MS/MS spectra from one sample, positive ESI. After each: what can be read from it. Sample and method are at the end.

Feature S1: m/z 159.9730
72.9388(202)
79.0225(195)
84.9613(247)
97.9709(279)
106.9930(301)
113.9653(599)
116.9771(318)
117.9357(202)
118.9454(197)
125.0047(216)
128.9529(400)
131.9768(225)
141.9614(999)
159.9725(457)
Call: Losses from the precursor: H2O to 141.9614, CO to 131.9768. RT = 0.7 min

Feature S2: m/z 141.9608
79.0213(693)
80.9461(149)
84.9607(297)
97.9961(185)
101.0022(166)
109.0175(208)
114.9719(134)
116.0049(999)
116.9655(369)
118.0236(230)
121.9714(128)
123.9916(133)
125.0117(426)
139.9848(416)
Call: Unassigned. RT = 1.3 min

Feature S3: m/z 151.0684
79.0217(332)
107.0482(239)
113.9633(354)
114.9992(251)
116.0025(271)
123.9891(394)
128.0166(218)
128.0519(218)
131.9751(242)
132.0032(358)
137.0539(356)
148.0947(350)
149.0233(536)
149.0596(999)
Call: Not annotated. RT = 6.5 min

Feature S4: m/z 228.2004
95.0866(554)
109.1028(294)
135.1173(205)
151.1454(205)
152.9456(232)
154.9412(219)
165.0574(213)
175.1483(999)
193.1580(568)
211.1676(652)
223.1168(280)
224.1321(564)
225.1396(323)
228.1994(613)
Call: No confident match or formula. RT = 7.8 min

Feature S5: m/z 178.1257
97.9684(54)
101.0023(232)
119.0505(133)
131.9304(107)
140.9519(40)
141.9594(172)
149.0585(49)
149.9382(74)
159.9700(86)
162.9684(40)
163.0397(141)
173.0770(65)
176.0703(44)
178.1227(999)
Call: Losses from the precursor: C3H9N to 119.0505. RT = 9.2 min

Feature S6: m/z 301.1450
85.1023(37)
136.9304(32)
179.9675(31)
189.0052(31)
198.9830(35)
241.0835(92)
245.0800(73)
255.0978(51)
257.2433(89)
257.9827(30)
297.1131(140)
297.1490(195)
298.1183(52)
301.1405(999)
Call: Losses from the precursor: C4H8 to 245.0800. RT = 11.5 min

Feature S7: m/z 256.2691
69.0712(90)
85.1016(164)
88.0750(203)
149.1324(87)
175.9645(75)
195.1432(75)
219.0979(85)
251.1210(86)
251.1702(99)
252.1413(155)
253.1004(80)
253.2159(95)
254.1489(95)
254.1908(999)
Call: Unassigned. RT = 13.3 min

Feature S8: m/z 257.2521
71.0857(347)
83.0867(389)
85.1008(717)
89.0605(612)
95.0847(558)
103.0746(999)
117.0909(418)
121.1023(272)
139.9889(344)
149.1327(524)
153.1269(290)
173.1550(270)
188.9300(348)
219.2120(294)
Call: Not annotated. RT = 14.2 min

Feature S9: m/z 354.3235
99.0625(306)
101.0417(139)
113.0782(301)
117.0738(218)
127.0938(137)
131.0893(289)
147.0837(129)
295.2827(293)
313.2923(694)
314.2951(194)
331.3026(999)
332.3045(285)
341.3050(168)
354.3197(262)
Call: Unassigned. RT = 14.6 min

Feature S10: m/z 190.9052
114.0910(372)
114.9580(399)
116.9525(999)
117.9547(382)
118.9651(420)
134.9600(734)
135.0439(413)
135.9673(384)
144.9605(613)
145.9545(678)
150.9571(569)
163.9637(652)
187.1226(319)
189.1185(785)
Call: Not annotated. RT = 16.4 min

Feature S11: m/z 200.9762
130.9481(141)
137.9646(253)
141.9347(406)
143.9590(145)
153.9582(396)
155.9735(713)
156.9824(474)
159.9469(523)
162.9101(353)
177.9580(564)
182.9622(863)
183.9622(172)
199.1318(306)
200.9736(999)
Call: Likely inorganic or metal-containing ion. RT = 16.5 min

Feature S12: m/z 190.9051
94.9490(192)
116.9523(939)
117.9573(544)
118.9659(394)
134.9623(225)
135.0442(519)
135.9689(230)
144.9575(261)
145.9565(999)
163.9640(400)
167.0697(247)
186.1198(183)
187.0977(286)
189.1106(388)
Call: Likely inorganic or metal-containing ion. A better scan would help confirm this. RT = 16.8 min

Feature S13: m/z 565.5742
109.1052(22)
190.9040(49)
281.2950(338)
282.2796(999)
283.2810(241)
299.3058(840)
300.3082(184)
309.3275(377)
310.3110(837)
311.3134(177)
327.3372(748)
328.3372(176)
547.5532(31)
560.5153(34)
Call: [M+H]+ of C36H72N2O2; probably N-[2-(hexadecanoylamino)ethyl]octadecanamide, CCCCCCCCCCCCCCCCCC(=O)NCCNC(=O)CCCCCCCCCCCCCCC or a near isomer. RT = 17.2 min.
Chance of each structure for C36H72N2O2 [M+H]+: N-[2-(hexadecanoylamino)ethyl]octadecanamide, CCCCCCCCCCCCCCCCCC(=O)NCCNC(=O)CCCCCCCCCCCCCCC: 0.72; other: 0.28

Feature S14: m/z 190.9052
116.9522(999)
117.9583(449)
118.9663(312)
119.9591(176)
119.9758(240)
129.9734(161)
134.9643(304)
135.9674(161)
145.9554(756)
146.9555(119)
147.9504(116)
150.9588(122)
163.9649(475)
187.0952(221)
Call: Likely inorganic or metal-containing ion. RT = 17.7 min

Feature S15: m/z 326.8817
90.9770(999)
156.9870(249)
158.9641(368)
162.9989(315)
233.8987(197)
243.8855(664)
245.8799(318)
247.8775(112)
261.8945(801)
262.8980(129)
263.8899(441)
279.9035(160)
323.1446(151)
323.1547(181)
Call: Likely inorganic or metal-containing ion. A better scan would help confirm this. RT = 18.8 min

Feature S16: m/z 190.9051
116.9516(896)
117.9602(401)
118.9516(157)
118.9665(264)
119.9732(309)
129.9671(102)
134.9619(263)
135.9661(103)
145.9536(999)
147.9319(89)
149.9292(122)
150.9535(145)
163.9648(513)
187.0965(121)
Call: Likely inorganic or metal-containing ion. RT = 19.1 min

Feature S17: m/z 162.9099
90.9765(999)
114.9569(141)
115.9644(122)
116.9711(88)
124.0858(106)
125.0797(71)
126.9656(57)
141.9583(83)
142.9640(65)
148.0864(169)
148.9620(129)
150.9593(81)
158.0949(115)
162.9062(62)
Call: Likely inorganic or metal-containing ion. RT = 19.9 min

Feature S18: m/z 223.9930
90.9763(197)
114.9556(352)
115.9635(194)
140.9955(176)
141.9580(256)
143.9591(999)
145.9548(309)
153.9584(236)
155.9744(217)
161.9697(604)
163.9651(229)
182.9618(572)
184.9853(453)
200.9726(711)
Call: Likely inorganic or metal-containing ion. RT = 19.9 min

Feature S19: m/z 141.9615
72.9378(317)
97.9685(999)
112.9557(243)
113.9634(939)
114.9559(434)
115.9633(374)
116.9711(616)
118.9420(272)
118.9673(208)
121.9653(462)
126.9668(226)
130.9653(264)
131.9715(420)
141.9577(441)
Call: Likely inorganic or metal-containing ion. RT = 19.9 min

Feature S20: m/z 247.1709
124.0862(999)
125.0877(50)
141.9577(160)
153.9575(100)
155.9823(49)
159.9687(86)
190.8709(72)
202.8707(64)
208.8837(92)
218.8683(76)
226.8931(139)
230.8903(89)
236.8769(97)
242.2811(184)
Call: Tentative composition C16H23O2+. Some main peaks are unassigned, so the spectrum may be mixed. RT = 19.9 min

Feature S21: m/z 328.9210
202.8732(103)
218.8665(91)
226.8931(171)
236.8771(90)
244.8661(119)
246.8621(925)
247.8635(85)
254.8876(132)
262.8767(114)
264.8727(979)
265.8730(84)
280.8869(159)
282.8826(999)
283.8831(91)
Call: Likely inorganic or metal-containing ion. RT = 20.0 min

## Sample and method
Instrument: Maxis II HD Bruker q-TOF
This injection: run type: blank; method: filtering window 10 Da
Title: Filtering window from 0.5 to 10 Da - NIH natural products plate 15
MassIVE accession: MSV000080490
